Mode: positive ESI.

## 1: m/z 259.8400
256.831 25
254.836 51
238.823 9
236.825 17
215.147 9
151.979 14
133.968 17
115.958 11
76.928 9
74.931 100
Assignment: Reads as inorganic or metal-containing ion. Confidence 0.80. RT 8.8 min.

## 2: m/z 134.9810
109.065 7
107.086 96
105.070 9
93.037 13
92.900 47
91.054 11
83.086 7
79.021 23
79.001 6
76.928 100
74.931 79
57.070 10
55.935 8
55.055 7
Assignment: Reads as inorganic or metal-containing ion. Confidence 0.80. RT 8.8 min.

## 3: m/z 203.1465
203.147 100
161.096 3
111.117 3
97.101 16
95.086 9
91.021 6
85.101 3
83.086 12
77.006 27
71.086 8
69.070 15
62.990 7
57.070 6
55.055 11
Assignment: Likely formula C11H22OS ([M+H]+, ion C11H23OS+). Confidence 0.75. RT 9.4 min.
Assigned peaks: m/z 203.147 C11H23OS+ precursor | m/z 111.117 C8H15+ (loss of C3H8OS) | m/z 97.101 C7H13+ (loss of C4H10OS) | m/z 95.086 C7H11+ (loss of C4H12OS) | m/z 91.021 C3H7OS+ (loss of C8H16) | m/z 85.101 C6H13+ (loss of C5H10OS) | m/z 83.086 C6H11+ (loss of C5H12OS) | m/z 77.006 C2H5OS+ (loss of C9H18) | m/z 71.086 C5H11+ (loss of C6H12OS) | m/z 69.070 C5H9+ (loss of C6H14OS) | m/z 62.990 CH3OS+ (loss of C10H20) | m/z 57.070 C4H9+ (loss of C7H14OS) | m/z 55.055 C4H7+ (loss of C7H16OS)

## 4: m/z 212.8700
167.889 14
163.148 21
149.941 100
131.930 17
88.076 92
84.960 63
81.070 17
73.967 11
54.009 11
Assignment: No annotation. RT 9.5 min.

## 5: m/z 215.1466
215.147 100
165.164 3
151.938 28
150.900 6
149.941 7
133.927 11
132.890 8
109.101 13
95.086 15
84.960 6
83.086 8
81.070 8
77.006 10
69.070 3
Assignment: Ion formula probably C12H23OS+. The call may need more than this one scan. Confidence 0.84. RT 9.2 min.
Assigned peaks: m/z 215.147 C12H23OS+ precursor | m/z 165.164 C12H21+ (loss of H2OS) | m/z 109.101 C8H13+ (loss of C4H10OS) | m/z 95.086 C7H11+ (loss of C5H12OS) | m/z 83.086 C6H11+ (loss of C6H12OS) | m/z 81.070 C6H9+ (loss of C6H14OS) | m/z 77.006 C2H5OS+ (loss of C10H18) | m/z 69.070 C5H9+ (loss of C7H14OS)

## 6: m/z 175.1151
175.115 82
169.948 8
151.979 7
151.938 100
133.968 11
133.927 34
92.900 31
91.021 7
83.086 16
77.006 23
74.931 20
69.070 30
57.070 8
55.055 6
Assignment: Ion formula probably C9H19OS+. Much of the strong signal is not assigned to this ion. RT 9.3 min.

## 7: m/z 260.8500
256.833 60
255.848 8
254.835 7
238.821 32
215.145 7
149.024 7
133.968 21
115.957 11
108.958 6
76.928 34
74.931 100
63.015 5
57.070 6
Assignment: Reads as inorganic or metal-containing ion. Confidence 0.80. RT 9.2 min.

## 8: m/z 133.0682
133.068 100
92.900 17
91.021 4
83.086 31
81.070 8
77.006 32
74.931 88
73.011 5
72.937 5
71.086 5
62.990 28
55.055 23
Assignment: Ion formula probably C6H13OS+. Confidence 0.70. RT 9.2 min.
Chance of each structure for C6H12OS [M+H]+: 1-sulfinylhexane, CCCCCC=S=O 0.17 | 3-methyl-1-sulfinylpentane, CCC(C)CC=S=O 0.04 | none of these 0.79
Assigned peaks: m/z 133.068 C6H13OS+ precursor | m/z 91.021 C3H7OS+ (loss of C3H6) | m/z 83.086 C6H11+ (loss of H2OS) | m/z 81.070 C6H9+ (loss of H4OS) | m/z 77.006 C2H5OS+ (loss of C4H8) | m/z 73.011 C3H5S+ (loss of C3H8O) | m/z 71.086 C5H11+ (loss of CH2OS) | m/z 62.990 CH3OS+ (loss of C5H10) | m/z 55.055 C4H7+ (loss of C2H6OS)

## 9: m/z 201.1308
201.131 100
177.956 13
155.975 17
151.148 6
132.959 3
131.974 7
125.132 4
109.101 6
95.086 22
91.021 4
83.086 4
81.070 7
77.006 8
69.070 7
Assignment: Ion formula probably C11H21OS+. Confidence 0.88. RT 8.8 min.
Assigned peaks: m/z 201.131 C11H21OS+ precursor | m/z 151.148 C11H19+ (loss of H2OS) | m/z 125.132 C9H17+ (loss of C2H4OS) | m/z 109.101 C8H13+ (loss of C3H8OS) | m/z 95.086 C7H11+ (loss of C4H10OS) | m/z 91.021 C3H7OS+ (loss of C8H14) | m/z 83.086 C6H11+ (loss of C5H10OS) | m/z 81.070 C6H9+ (loss of C5H12OS) | m/z 77.006 C2H5OS+ (loss of C9H16) | m/z 69.070 C5H9+ (loss of C6H12OS)

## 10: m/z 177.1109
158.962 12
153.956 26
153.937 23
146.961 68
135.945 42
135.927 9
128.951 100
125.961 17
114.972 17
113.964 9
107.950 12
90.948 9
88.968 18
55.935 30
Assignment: Reads as inorganic or metal-containing ion. Confidence 0.80. RT 8.9 min.

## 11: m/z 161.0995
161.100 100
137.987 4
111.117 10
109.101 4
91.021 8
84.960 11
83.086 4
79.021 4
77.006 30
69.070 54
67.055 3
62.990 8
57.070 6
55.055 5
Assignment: Likely formula C8H16OS ([M+H]+, ion C8H17OS+). Confidence 0.84. RT 9.4 min.
Chance of each structure for C8H16OS [M+H]+: 1-sulfinyloctane, CCCCCCCC=S=O 0.22 | 3-butyl-1-oxido-2,3,4,5-tetrahydrothiophen-1-ium, CCCCC1CC[S+]([O-])C1 0.04 | 2,4,6-trimethylthiane 1-oxide, CC1CC(C)S(=O)C(C)C1 0.04 | none of these 0.70
Assigned peaks: m/z 161.100 C8H17OS+ precursor | m/z 111.117 C8H15+ (loss of H2OS) | m/z 109.101 C8H13+ (loss of H4OS) | m/z 91.021 C3H7OS+ (loss of C5H10) | m/z 83.086 C6H11+ (loss of C2H6OS) | m/z 79.021 C2H7OS+ (loss of C6H10) | m/z 77.006 C2H5OS+ (loss of C6H12) | m/z 69.070 C5H9+ (loss of C3H8OS) | m/z 67.055 C5H7+ (loss of C3H10OS) | m/z 62.990 CH3OS+ (loss of C7H14) | m/z 57.070 C4H9+ (loss of C4H8OS) | m/z 55.055 C4H7+ (loss of C4H10OS)

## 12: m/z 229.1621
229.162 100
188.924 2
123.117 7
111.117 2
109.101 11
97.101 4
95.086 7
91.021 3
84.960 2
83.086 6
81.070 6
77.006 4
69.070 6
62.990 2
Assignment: Likely formula C13H24OS ([M+H]+, ion C13H25OS+). Confidence 0.79. RT 9.3 min.
Assigned peaks: m/z 229.162 C13H25OS+ precursor | m/z 123.117 C9H15+ (loss of C4H10OS) | m/z 111.117 C8H15+ (loss of C5H10OS) | m/z 109.101 C8H13+ (loss of C5H12OS) | m/z 97.101 C7H13+ (loss of C6H12OS) | m/z 95.086 C7H11+ (loss of C6H14OS) | m/z 91.021 C3H7OS+ (loss of C10H18) | m/z 83.086 C6H11+ (loss of C7H14OS) | m/z 81.070 C6H9+ (loss of C7H16OS) | m/z 77.006 C2H5OS+ (loss of C11H20) | m/z 69.070 C5H9+ (loss of C8H16OS) | m/z 62.990 CH3OS+ (loss of C12H22)

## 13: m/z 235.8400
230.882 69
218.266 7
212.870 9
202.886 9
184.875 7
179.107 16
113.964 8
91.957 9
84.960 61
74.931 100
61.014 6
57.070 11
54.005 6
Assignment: Reads as inorganic or metal-containing ion. Confidence 0.80. RT 8.8 min.

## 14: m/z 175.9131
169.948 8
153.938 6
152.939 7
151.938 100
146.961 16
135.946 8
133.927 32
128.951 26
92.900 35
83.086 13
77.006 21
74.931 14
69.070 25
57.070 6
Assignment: Reads as inorganic or metal-containing ion. Confidence 0.80. RT 9.1 min.

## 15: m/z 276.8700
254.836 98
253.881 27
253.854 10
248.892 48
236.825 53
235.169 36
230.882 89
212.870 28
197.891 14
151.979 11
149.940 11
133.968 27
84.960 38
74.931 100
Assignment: Reads as inorganic or metal-containing ion. Confidence 0.80. RT 8.7 min.

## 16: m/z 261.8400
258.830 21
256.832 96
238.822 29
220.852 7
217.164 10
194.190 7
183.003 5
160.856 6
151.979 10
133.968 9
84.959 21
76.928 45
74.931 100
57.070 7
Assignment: Reads as inorganic or metal-containing ion. Confidence 0.80. RT 9.0 min.

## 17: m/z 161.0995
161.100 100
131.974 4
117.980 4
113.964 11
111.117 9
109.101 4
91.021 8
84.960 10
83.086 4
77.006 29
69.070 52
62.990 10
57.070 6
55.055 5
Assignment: Likely formula C8H16OS ([M+H]+, ion C8H17OS+). Confidence 0.83. RT 8.9 min.
Chance of each structure for C8H16OS [M+H]+: 1-sulfinyloctane, CCCCCCCC=S=O 0.22 | 3-butyl-1-oxido-2,3,4,5-tetrahydrothiophen-1-ium, CCCCC1CC[S+]([O-])C1 0.04 | 2,4,6-trimethylthiane 1-oxide, CC1CC(C)S(=O)C(C)C1 0.04 | none of these 0.70
Assigned peaks: m/z 161.100 C8H17OS+ precursor | m/z 111.117 C8H15+ (loss of H2OS) | m/z 109.101 C8H13+ (loss of H4OS) | m/z 91.021 C3H7OS+ (loss of C5H10) | m/z 83.086 C6H11+ (loss of C2H6OS) | m/z 77.006 C2H5OS+ (loss of C6H12) | m/z 69.070 C5H9+ (loss of C3H8OS) | m/z 62.990 CH3OS+ (loss of C7H14) | m/z 57.070 C4H9+ (loss of C4H8OS) | m/z 55.055 C4H7+ (loss of C4H10OS)

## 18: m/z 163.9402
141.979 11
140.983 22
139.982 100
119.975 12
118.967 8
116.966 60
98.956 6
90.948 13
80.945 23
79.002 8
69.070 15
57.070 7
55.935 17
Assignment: Reads as inorganic or metal-containing ion. Confidence 0.80. RT 8.8 min.

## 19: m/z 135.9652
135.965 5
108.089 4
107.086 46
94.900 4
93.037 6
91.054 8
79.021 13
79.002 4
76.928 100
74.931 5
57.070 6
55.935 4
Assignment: No annotation. RT 9.1 min.

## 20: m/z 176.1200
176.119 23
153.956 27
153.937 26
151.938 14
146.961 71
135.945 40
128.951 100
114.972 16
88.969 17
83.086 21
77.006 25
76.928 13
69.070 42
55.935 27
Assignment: Low-mass fragments fit 83.086 C6H11+, 69.070 C5H9+. RT 9.0 min.

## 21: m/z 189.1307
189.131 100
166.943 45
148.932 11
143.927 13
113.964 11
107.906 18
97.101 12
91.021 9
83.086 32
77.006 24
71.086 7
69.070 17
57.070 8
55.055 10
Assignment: Likely formula C10H20OS ([M+H]+, ion C10H21OS+). Confidence 0.73. RT 9.5 min.
Assigned peaks: m/z 189.131 C10H21OS+ precursor | m/z 97.101 C7H13+ (loss of C3H8OS) | m/z 91.021 C3H7OS+ (loss of C7H14) | m/z 83.086 C6H11+ (loss of C4H10OS) | m/z 77.006 C2H5OS+ (loss of C8H16) | m/z 71.086 C5H11+ (loss of C5H10OS) | m/z 69.070 C5H9+ (loss of C5H12OS) | m/z 57.070 C4H9+ (loss of C6H12OS) | m/z 55.055 C4H7+ (loss of C6H14OS)

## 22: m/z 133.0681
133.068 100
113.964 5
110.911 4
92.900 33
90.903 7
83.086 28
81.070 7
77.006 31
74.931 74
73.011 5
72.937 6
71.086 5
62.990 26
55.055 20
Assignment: Ion formula probably C6H13OS+. Confidence 0.70. RT 8.9 min.
Chance of each structure for C6H12OS [M+H]+: 1-sulfinylhexane, CCCCCC=S=O 0.17 | 3-methyl-1-sulfinylpentane, CCC(C)CC=S=O 0.04 | none of these 0.79
Assigned peaks: m/z 133.068 C6H13OS+ precursor | m/z 83.086 C6H11+ (loss of H2OS) | m/z 81.070 C6H9+ (loss of H4OS) | m/z 77.006 C2H5OS+ (loss of C4H8) | m/z 73.011 C3H5S+ (loss of C3H8O) | m/z 71.086 C5H11+ (loss of CH2OS) | m/z 62.990 CH3OS+ (loss of C5H10) | m/z 55.055 C4H7+ (loss of C2H6OS)

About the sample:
Source given for the study: environmental samples
MS platform: Q Exactive
Preparation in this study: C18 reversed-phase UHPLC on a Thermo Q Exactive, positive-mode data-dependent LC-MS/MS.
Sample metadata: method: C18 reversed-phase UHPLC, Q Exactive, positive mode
Data set: EMP 500 Metabolomics
